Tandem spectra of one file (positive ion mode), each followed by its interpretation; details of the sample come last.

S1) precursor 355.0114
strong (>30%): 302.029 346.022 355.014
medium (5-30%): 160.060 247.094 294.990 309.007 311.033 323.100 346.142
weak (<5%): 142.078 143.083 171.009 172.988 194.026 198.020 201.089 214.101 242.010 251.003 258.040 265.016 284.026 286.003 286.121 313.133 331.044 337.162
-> Neutral losses: CH2O2 to 309.007, C2H4O2 to 294.990. tR 22 s.

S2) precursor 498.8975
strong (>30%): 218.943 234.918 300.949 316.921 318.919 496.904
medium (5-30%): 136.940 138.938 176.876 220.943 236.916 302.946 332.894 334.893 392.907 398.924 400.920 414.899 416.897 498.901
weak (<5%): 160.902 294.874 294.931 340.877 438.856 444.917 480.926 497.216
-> Likely inorganic or metal-containing ion. tR 28 s.

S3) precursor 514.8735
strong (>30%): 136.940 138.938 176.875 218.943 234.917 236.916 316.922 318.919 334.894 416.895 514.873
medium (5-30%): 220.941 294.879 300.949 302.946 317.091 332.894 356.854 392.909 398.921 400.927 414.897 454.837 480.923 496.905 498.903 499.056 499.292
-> Likely inorganic or metal-containing ion. tR 28 s.

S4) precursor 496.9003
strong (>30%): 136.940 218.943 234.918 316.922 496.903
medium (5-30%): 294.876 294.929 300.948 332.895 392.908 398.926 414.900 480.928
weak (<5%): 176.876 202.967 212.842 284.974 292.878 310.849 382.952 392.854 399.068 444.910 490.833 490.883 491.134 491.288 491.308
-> Likely inorganic or metal-containing ion. tR 28 s.

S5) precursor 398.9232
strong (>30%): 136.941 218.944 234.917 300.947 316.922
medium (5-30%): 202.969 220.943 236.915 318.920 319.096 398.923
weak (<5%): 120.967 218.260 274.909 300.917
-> Likely inorganic or metal-containing ion. tR 28 s.

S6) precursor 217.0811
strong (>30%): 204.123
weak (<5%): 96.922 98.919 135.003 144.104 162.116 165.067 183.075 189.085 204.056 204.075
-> The ion is C8H13N2O5+. This scan alone may not settle the call. Much of the strong signal is not assigned to this ion. tR 23 s.

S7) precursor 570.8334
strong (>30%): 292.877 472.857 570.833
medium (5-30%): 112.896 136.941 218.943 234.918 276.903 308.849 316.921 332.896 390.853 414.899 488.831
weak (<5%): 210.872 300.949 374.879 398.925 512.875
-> Likely inorganic or metal-containing ion. tR 26 s.

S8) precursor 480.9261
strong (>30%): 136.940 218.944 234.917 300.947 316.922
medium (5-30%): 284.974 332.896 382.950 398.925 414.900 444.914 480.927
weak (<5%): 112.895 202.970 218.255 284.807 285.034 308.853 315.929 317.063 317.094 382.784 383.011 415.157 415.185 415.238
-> Likely inorganic or metal-containing ion. tR 28 s.

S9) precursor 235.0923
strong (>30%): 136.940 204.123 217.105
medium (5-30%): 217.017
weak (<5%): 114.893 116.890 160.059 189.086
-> The ion is C8H15N2O6+. This scan alone may not settle the call. Much of the strong signal is not assigned to this ion. tR 23 s.

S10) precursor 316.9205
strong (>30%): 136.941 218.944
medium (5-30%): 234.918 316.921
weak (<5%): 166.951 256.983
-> Likely salt cluster ion: C4H9O8PNaK2+. tR 25 s.

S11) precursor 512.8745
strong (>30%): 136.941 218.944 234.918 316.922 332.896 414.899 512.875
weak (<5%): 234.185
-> Likely inorganic or metal-containing ion. tR 25 s.

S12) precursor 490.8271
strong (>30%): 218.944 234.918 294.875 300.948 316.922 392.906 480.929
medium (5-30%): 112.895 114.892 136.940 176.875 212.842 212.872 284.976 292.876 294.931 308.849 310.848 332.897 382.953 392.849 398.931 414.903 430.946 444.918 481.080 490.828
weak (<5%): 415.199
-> Likely inorganic or metal-containing ion. tR 28 s.

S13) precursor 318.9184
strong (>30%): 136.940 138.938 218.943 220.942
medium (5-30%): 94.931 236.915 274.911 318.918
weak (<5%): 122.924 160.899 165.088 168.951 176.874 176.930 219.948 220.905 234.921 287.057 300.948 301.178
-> Likely inorganic or metal-containing ion. tR 27 s.

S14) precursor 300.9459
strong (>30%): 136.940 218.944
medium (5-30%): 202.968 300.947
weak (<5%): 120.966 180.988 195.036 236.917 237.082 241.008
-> Likely inorganic or metal-containing ion. tR 27 s.

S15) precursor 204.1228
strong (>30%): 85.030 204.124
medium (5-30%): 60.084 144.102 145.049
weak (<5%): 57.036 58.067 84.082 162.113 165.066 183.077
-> The ion is C9H18NO4+. This scan alone may not settle the call. tR 22 s.

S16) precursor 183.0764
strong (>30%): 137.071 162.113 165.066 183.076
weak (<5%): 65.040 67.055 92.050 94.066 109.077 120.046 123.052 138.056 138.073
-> Ion formula probably C8H11N2O3+. tR 22 s.
Assigned peaks: 137.071 = C7H9N2O+ (CH2O2 lost); 165.066 = C8H9N2O2+ (H2O lost); 183.076 = C8H11N2O3+ (precursor)

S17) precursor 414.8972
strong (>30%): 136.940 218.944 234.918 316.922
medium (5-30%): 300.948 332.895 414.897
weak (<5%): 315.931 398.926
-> Likely inorganic or metal-containing ion. tR 28 s.

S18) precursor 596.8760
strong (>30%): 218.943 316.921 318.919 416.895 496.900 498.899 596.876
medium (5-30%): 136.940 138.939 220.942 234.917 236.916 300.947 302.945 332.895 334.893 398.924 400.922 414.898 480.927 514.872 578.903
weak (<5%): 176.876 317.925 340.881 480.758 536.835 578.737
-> Likely inorganic or metal-containing ion. tR 27 s.

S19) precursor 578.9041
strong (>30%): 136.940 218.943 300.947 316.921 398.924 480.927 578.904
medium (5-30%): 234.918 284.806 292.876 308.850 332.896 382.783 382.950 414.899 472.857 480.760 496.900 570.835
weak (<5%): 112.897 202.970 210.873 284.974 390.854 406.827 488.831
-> Likely inorganic or metal-containing ion. tR 26 s.

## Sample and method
Species: Mus musculus
Sample metadata: material: plasma; treatment: control diet (maternal); method: QTOF positive mode; time: 10.5 months of age
Dataset: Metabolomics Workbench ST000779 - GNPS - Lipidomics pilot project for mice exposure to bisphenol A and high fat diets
Keywords: Metabolomics Workbench, ST000779, MS analysis
MassIVE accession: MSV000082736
